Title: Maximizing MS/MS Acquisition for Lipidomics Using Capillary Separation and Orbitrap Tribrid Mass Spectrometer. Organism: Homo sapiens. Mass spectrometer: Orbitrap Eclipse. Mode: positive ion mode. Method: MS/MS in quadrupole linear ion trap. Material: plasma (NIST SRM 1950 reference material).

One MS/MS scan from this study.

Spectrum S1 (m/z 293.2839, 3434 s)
strong (>30%): 101.096 [C6H13O+]
medium (5-30%): 148.934 123.011 58.910 56.957 102.072 193.185 70.903 150.978 135.139
weak (<5%): 209.066 125.132 [C9H17+] 97.121 68.932
Annotation: Ion formula probably C20H37O+. (p = 0.66)
